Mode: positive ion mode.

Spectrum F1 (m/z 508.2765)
strong (>30%): 120.0809 [C8H10N+]
medium (5-30%): 86.0967 [C5H12N+] 140.0700 [C7H10NO2+] 166.0860 [C9H12NO2+] 184.1078 [C8H14N3O2+] 185.0909 [C6H11N5O2+•] 187.1436 [C9H19N2O2+] 212.1038 [C9H14N3O3+] 215.1375 373.2072 [C16H29N4O6+]
ID: Ion formula probably C24H38N5O7+. This scan alone may not settle the call. (p = 0.67). RT 3.9 min.

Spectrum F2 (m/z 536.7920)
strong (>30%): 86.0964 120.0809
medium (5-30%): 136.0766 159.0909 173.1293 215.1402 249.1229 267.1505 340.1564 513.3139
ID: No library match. No confident formula. By mass alone: 120.0809 C8H10N+, 86.0964 C5H12N+. RT 3.8 min.

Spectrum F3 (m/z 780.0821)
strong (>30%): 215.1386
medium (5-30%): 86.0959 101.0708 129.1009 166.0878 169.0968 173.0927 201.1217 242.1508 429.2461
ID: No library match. No confident formula. By mass alone: 101.0708 C4H9N2O+, 86.0959 C5H12N+. RT 4.1 min.

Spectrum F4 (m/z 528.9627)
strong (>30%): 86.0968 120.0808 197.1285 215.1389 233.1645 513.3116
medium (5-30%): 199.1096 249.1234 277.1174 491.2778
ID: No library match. No confident formula. By mass alone: 120.0808 C8H10N+, 86.0968 C5H12N+. RT 3.8 min.

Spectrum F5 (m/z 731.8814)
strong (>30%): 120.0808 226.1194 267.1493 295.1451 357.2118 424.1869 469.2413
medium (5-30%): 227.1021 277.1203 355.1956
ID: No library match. No confident formula. By mass alone: 120.0808 C8H10N+. RT 4.1 min.

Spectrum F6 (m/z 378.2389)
strong (>30%): 72.0806 [C4H10N+] 86.0969 [C5H12N+] 120.0807 [C8H10N+] 185.1654 [C10H21N2O+] 299.0285
medium (5-30%): 166.0878 180.1017 [C10H14NO2+] 207.0644 [C11H11O4+] 213.1607 [C11H21N2O2+] 279.1709 [C15H23N2O3+ (loss of C5H9NO)]
ID: Tentatively Val-Ile-Phe, CCC(C)C(NC(=O)C(N)C(C)C)C(=O)NC(Cc1ccccc1)C(=O)O or a related isomer (C20H31N3O4, [M+H]+). Likely class: Polypeptides. (p = 0.52). RT 4.0 min.
Ranked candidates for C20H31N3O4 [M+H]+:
  Val-Leu-Phe, CC(C)CC(NC(=O)C(N)C(C)C)C(=O)NC(Cc1ccccc1)C(=O)O (19%)
  Val-Ile-Phe, CCC(C)C(NC(=O)C(N)C(C)C)C(=O)NC(Cc1ccccc1)C(=O)O (8%)
  none of these (73%)

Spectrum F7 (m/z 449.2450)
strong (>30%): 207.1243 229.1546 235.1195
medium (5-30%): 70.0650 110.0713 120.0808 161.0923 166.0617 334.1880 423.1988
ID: Reads as magnesium adduct ion (MgC17H37N4O8+). (p = 0.81). RT 4.1 min.

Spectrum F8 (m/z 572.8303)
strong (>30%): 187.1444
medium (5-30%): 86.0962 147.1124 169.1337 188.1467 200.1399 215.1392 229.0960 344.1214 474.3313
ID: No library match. No confident formula. By mass alone: 169.1337 C9H17N2O+, 147.1124 C6H15N2O2+, 86.0962 C5H12N+. RT 3.9 min.

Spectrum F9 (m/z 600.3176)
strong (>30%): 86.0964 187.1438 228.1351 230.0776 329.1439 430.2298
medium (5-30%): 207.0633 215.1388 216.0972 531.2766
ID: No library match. No confident formula. By mass alone: 86.0964 C5H12N+. RT 4.0 min.

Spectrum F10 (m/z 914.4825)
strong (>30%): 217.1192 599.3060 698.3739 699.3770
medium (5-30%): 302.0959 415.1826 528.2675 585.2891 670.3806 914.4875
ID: Ion formula probably C40H68N9O15+. (p = 0.62). RT 4.0 min.

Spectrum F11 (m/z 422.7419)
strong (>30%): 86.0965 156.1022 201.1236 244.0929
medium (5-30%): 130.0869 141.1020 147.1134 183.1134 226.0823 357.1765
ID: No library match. No confident formula. By mass alone: 156.1022 C8H14NO2+, 147.1134 C6H15N2O2+, 141.1020 C7H13N2O+, 130.0869 C6H12NO2+, 86.0965 C5H12N+. RT 3.8 min.

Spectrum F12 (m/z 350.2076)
strong (>30%): 86.0963 [C5H12N+] 120.0810 [C8H10N+] 157.1339 [C8H17N2O+]
medium (5-30%): 121.0832 136.0746 146.0590 158.1375 166.0862 [C9H12NO2+] 188.0700 [C11H10NO2+] 191.1168
ID: Tentatively Ala-Leu-Phe, CC(C)CC(NC(=O)C(C)N)C(=O)NC(Cc1ccccc1)C(=O)O or a related isomer (C18H27N3O4, [M+H]+). Likely class: Polypeptides. (p = 0.53). RT 3.9 min.
Ranked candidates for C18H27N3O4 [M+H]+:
  Ala-Leu-Phe, CC(C)CC(NC(=O)C(C)N)C(=O)NC(Cc1ccccc1)C(=O)O (40%)
  Ala-Ile-Phe, CCC(C)C(NC(=O)C(C)N)C(=O)NC(Cc1ccccc1)C(=O)O (4%)
  Ala-Phe-Leu, CC(C)CC(NC(=O)C(Cc1ccccc1)NC(=O)C(C)N)C(=O)O (3%)
  none of these (53%)

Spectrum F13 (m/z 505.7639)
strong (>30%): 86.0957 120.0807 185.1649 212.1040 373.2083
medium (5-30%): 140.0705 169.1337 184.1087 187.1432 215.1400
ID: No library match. No confident formula. By mass alone: 169.1337 C9H17N2O+, 140.0705 C7H10NO2+, 120.0807 C8H10N+. RT 3.9 min.

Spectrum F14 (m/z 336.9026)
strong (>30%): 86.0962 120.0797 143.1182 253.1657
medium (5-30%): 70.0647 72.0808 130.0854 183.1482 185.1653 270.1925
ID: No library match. No confident formula. By mass alone: 86.0962 C5H12N+, 72.0808 C4H10N+, 70.0647 C4H8N+. RT 3.9 min.

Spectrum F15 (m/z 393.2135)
strong (>30%): 120.0805 [C8H10N+]
medium (5-30%): 110.0719 [C5H8N3+] 121.0846 129.1000 130.0652 [C9H8N+] 172.0772 175.0866 [C10H11N2O+] 200.0705 [C12H10NO2+] 217.0969 [C12H13N2O2+] 234.1235 [C12H16N3O2+]
ID: Tentatively Asn-Phe-Leu, CC(C)CC(NC(=O)C(Cc1ccccc1)NC(=O)C(N)CC(N)=O)C(=O)O or a related isomer (C19H28N4O5, [M+H]+). Likely class: Polypeptides. (p = 0.52). RT 3.8 min.
Ranked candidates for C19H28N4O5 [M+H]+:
  Asn-Phe-Leu, CC(C)CC(NC(=O)C(Cc1ccccc1)NC(=O)C(N)CC(N)=O)C(=O)O (32%)
  Asn-Phe-Ile, CCC(C)C(NC(=O)C(Cc1ccccc1)NC(=O)C(N)CC(N)=O)C(=O)O (9%)
  none of these (59%)

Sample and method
Sample origin: Acinonyx jubatus
Instrument: maXis
Method: C18 positive ESI maXis
Material: feces
Time: Day 7
Health: unhealthy
Study: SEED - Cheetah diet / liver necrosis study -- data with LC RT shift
